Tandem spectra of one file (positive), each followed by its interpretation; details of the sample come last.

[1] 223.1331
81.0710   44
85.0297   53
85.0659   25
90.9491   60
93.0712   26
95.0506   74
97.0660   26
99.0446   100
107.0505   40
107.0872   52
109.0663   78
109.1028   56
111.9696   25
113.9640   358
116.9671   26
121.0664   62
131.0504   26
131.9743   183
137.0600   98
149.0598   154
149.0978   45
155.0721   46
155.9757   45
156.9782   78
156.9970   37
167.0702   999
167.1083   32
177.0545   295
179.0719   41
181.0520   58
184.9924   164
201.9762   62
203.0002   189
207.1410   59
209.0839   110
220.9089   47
Best ion formula, uncertain: C13H19O3+. Much of the strong signal is not assigned to this ion. RT = 32 s

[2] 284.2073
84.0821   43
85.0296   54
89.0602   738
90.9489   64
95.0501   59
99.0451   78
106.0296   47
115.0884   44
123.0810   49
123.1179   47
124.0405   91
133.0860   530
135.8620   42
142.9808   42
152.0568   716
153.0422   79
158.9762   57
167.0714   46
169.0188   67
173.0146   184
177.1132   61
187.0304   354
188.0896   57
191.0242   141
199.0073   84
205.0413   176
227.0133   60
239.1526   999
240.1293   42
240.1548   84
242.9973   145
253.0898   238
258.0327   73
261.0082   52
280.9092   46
Ion formula C12H30NO6+; adduct and structure open. A better scan would help confirm this. Much of the strong signal is not assigned to this ion. RT = 35 s

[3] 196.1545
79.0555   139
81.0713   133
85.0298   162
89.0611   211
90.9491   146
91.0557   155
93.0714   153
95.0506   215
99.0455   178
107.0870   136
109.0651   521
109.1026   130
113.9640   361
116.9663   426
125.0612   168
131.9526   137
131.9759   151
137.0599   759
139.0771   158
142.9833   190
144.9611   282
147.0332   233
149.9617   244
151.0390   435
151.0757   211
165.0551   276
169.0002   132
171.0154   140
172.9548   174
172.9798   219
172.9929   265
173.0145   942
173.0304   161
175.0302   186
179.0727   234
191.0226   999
Best ion formula, uncertain: C8H22NO4+. This spectrum alone may not be enough to confirm it. Much of the strong signal is not assigned to this ion. RT = 33 s

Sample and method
Study organism: Bike
MS platform: Q Exactive
Preparation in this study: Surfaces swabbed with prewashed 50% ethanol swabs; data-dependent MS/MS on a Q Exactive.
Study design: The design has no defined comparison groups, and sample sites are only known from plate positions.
Extract: 50% ethanol swab
Setting: bike and helmet surfaces
Material: swab of bike, helmet or lock surface
Project: Wide MS Course Human Habitat Group 1
